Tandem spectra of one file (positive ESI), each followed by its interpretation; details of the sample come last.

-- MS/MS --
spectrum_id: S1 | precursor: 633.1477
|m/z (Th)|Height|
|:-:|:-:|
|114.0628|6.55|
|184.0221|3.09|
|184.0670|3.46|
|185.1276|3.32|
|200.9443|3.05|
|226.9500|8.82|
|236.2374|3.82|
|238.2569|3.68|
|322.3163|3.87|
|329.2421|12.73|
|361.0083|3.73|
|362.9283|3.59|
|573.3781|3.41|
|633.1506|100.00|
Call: Likely siloxane background ion. A better scan would help confirm this. Estimated probability 0.93. Retention 8.1 min.

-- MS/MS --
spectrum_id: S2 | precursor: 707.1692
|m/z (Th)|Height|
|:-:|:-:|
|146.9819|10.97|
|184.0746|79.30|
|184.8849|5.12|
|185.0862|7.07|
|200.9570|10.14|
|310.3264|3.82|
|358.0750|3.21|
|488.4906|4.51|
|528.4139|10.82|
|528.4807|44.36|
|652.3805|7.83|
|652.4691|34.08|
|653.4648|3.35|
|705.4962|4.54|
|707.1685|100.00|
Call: Likely siloxane background ion. A better scan would help confirm this. Estimated probability 0.93. Retention 8.6 min.

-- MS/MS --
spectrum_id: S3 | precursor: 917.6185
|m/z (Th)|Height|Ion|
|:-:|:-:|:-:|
|149.0609|4.54|C9H9O2+|
|163.1136|7.95|C11H15O+|
|184.0756|8.01||
|205.1211|4.77|C13H17O2+|
|219.1687|5.51||
|226.9518|4.97||
|259.1726|14.12||
|323.1774|4.34|C25H23+|
|415.1717|98.54|C30H23O2+|
|416.1705|26.51||
|417.1786|8.58||
|471.2366|100.00||
|472.2459|19.53||
|527.2139|6.27||
|527.3011|70.75|C31H43O7+|
|528.3081|29.66||
|529.2899|7.28||
|563.2200|15.62||
|581.2379|18.96|C32H37O10+|
|582.2346|9.48||
|583.3641|6.14|C35H51O7+|
|619.2760|11.78||
|620.2994|6.01||
|637.3109|12.22||
|638.2924|5.27||
|639.4286|5.84|C39H59O7+|
|652.4673|8.78||
|675.3476|16.26||
|676.3204|6.64||
|693.3688|8.11|C40H53O10+|
|711.5377|5.61||
|722.5491|9.25||
|731.3721|6.64||
|731.4227|13.22|C44H59O9+|
|732.4152|11.48||
|733.4222|4.31||
Call: [M+H]+ of C56H84O10; best candidate, uncertain: CC(C)(C)c1cc(CCC(=O)OCC(CO)(COC(=O)CCc2cc(C(C)(C)C)c(O)c(C(C)(C)C)c2)COC(=O)CCc2cc(C(C)(C)C)c(O)c(C(C)(C)C)c2)cc(C(C)(C)C)c1O. A better scan would help confirm this. Estimated probability 0.64. Retention 8.6 min.
Candidates for C56H84O10 [M+H]+, with the chance of each: CC(C)(C)c1cc(CCC(=O)OCC(CO)(COC(=O)CCc2cc(C(C)(C)C)c(O)c(C(C)(C)C)c2)COC(=O)CCc2cc(C(C)(C)C)c(O)c(C(C)(C)C)c2)cc(C(C)(C)C)c1O 64% | none of these 36%

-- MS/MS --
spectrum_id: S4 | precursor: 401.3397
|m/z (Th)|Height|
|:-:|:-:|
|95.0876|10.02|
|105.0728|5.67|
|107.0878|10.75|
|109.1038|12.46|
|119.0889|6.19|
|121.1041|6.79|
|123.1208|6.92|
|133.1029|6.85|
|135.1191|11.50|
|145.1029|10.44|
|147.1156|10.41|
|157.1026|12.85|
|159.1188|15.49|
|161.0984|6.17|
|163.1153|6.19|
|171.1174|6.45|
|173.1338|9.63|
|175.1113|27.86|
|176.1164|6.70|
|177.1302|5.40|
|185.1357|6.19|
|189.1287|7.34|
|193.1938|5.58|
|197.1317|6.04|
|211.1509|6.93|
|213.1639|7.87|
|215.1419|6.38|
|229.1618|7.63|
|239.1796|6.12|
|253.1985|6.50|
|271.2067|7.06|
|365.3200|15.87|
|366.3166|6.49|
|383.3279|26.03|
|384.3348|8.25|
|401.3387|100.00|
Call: Composition C27H45O2+; not identified further. A better scan would help confirm this. Retention 8.0 min.

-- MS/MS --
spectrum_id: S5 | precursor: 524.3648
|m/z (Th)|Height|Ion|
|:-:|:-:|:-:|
|104.0757|4.71||
|104.1062|10.78|C5H14NO+|
|109.1086|5.21||
|114.0986|4.71||
|124.1141|5.08||
|140.0754|6.45||
|163.0740|4.15||
|181.0305|4.53||
|184.0733|100.00|C5H15NO4P+|
|213.0395|5.46||
|258.1088|6.14|C8H21NO6P+|
|341.3042|16.99|C21H41O3+|
|431.2406|4.40||
|457.3657|4.59||
|461.3438|4.28|C25H50O5P+ (CH5NO2 lost)|
|506.3580|4.46|C26H53NO6P+ (H2O lost)|
|521.3890|4.34||
Call: Best ion formula, uncertain: C26H55NO7P+. A better scan would help confirm this. Estimated probability 0.65. Retention 7.6 min.

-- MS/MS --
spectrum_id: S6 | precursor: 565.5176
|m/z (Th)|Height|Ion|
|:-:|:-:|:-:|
|95.0873|8.42|C7H11+|
|97.1058|16.59||
|107.0765|8.65||
|109.1020|15.65|C8H13+|
|111.0833|12.51||
|111.1224|7.52||
|121.1044|19.31||
|122.1054|5.65||
|123.1190|9.38||
|125.0958|7.59|C8H13O+|
|135.1205|37.40||
|136.1234|7.48||
|137.1293|6.73||
|139.1109|13.24|C9H15O+|
|149.1334|29.59|C11H17+|
|151.1474|9.34|C11H19+|
|153.1295|17.03||
|157.1568|6.27||
|163.1460|21.86||
|167.1495|15.27||
|177.1684|12.48||
|181.1541|10.83||
|191.1786|16.59|C14H23+|
|195.1770|7.24||
|209.1932|6.96||
|223.2036|5.62||
|247.2417|55.08|C18H31+|
|248.2417|25.93||
|265.1925|9.28||
|265.2527|100.00|C18H33O+|
|266.2260|7.59||
|266.2520|18.86||
|284.2590|5.86||
|465.2410|7.59||
|529.4954|11.35|C36H65O2+ (2 H2O lost)|
|530.4985|7.31||
Call: Best ion formula, uncertain: C36H69O4+. A better scan would help confirm this. Estimated probability 0.76. Retention 7.6 min.

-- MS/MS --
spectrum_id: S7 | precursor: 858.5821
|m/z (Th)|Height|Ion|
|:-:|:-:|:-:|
|146.9799|5.33||
|154.9909|4.27|C6H4O3P+|
|155.0120|6.76||
|184.0756|100.00|C12H10NO+|
|185.0785|7.21||
|267.2654|4.91||
|341.2878|5.90|C24H37O+|
|341.3172|10.13||
|437.2437|4.05||
|675.5148|70.36||
|676.4414|6.12||
|676.5150|31.18|C40H70NO7+|
|677.5209|7.75||
|799.3776|4.51||
|799.5125|57.47|C43H76O11P+ (C3H9N lost)|
|800.4993|19.09||
|801.4941|5.01||
|858.5821|41.67|C46H85NO11P+ (precursor)|
Call: Ion C46H85NO11P+, likely [M+H]+ of C46H84NO11P; structure open. A better scan would help confirm this. Estimated probability 0.70. Retention 7.3 min.

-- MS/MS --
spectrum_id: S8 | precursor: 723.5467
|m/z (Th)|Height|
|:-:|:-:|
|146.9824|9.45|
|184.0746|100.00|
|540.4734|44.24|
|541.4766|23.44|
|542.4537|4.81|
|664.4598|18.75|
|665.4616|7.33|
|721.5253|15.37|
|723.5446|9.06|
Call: Tentatively the lipid SM 36:5;O2 (C41H75N2O6P, [M+H]+). Estimated probability 0.54. Retention 8.4 min.

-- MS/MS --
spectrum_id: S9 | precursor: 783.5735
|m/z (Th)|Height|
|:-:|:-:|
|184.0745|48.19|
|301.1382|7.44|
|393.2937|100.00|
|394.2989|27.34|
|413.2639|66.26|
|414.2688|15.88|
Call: Tentatively the lipid PC 36:4 (C44H80NO8P, [M+H]+). The selected precursor is its M+1 isotope peak. Estimated probability 0.61. Retention 8.2 min.

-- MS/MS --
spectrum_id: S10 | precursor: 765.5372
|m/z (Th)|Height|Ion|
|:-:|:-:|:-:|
|146.9831|18.07|C4H4O4P+|
|184.0735|60.35|C5H15NO4P+|
|186.0763|9.57||
|200.9536|17.46||
|226.9554|9.42||
|244.9877|7.73||
|286.9674|5.21||
|291.8668|5.21||
|310.0266|5.36||
|360.3440|6.05||
|374.8590|5.13||
|514.4344|8.96||
|528.4630|15.09|C31H62NO5+|
|529.4683|6.97||
|562.5245|6.89||
|573.2094|5.28||
|652.4688|10.26|C37H67NO6P+|
|664.4811|5.36||
|697.5109|15.00|C35H74N2O9P+ (C4H4O lost)|
|707.4370|6.66||
|707.4878|10.72|C37H72O10P+ (C2H6N2 lost)|
|708.4285|5.74||
|708.5209|5.74|C37H75NO9P+ (C2H3NO lost)|
|711.5451|6.66||
|763.5187|7.43||
|765.5482|100.00|C39H78N2O10P+ (precursor)|
Call: Likely the lipid PS 33:1 (C39H74NO10P, [M+NH4]+). Estimated probability 0.76. Retention 8.4 min.

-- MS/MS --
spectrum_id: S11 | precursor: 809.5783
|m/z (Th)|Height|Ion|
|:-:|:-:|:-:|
|104.1051|4.06||
|107.0935|4.31||
|109.1048|8.51||
|120.9688|4.70|C2H2O4P+|
|146.9826|48.02||
|164.9872|7.24||
|184.0414|11.80|C11H6NO2+|
|184.0740|100.00|C5H15NO4P+|
|185.0729|6.76||
|200.9554|5.97||
|207.9975|37.30||
|263.2332|4.41|C13H31N2O3+|
|305.9443|5.38||
|305.9834|17.68||
|336.9313|4.70||
|465.2281|4.90||
|504.2224|4.16||
|560.5049|4.01|C36H66NO3+|
|603.5426|9.94||
|604.5499|5.87||
|625.4806|14.59||
|625.5197|15.66||
|626.5031|9.16||
|626.5373|7.29||
|627.5255|9.69||
|743.5795|4.01||
|749.4613|7.54||
|750.5312|9.50||
|766.5834|4.41|C44H81NO7P+ (HNCO lost)|
|809.5778|37.30|C45H82N2O8P+ (precursor)|
Call: Best ion formula, uncertain: C45H82N2O8P+. Estimated probability 0.54. Retention 8.4 min.

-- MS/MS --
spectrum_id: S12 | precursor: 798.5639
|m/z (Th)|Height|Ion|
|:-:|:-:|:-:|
|146.9817|14.49||
|158.9686|5.87|CH4O7P+|
|184.0734|100.00|C5H15NO4P+|
|185.0648|5.70||
|185.0822|6.91|C9H13O4+|
|200.9480|6.20||
|226.9499|12.12||
|414.7589|4.08||
|420.8705|4.16||
|441.2523|4.33||
|615.4823|11.66||
|616.5012|6.12||
|736.4730|4.91||
|739.4543|4.12||
|739.4993|5.41|C41H72O9P+ (C3H9N lost)|
|740.4781|4.08||
|796.4041|4.04||
Call: Ion C44H81NO9P+, likely [M+H]+ of C44H80NO9P; structure open. Likely class: Glycerophospholipids. Estimated probability 0.84. Retention 8.7 min.

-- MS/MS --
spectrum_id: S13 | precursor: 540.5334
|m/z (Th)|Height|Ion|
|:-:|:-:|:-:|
|102.0963|10.41||
|106.0871|6.68|C4H12NO2+|
|109.1021|5.72|C8H13+|
|135.0019|7.23||
|164.9323|6.44||
|184.0739|12.01||
|200.9146|5.72||
|200.9444|10.65||
|229.0209|5.40||
|255.2310|9.62|C16H31O2+|
|256.1847|7.55||
|256.2649|100.00|C16H34NO+|
|257.2644|8.03||
|266.2875|6.99||
|274.2736|13.99|C16H36NO2+|
|283.1706|5.56||
|283.2610|35.21||
|284.2914|30.52||
|311.2944|62.70|C20H39O2+|
|312.3064|17.49||
|446.4590|14.23||
|458.4393|5.96||
|460.4835|5.56||
|465.2446|6.84||
|492.4637|5.80||
|493.4697|6.28||
|504.4545|7.39||
|522.4885|8.26||
|523.4943|7.71||
|540.5366|53.66|C34H70NO3+ (precursor)|
Call: Best ion formula, uncertain: C34H70NO3+. A better scan would help confirm this. Estimated probability 0.75. Retention 7.9 min.

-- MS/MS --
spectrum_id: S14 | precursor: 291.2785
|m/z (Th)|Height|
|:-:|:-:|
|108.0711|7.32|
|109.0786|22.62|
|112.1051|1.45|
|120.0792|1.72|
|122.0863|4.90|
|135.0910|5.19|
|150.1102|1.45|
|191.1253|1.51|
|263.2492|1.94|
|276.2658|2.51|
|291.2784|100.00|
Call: Composition C19H35N2+; not identified further. A better scan would help confirm this. Retention 8.2 min.

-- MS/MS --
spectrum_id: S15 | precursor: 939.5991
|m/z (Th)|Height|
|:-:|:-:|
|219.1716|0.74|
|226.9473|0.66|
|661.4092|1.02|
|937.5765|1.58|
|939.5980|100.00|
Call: Best ion formula, uncertain: C49H89NaO13P+. A better scan would help confirm this. Retention 8.6 min.

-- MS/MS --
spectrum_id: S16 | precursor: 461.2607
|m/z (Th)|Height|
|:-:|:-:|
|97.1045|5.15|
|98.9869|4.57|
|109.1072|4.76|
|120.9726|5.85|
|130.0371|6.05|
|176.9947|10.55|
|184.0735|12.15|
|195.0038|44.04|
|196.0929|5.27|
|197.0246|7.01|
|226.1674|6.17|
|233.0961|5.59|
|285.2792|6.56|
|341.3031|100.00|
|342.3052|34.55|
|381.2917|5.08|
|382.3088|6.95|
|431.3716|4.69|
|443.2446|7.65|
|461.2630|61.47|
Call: Composition C21H43NaO7P+; not identified further. Retention 7.3 min.

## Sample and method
Source given for the study: animalia
Acquired on: maXis
Preparation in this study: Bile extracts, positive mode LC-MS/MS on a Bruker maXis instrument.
Method: positive mode LC-MS/MS, maXis
Material: bile
Data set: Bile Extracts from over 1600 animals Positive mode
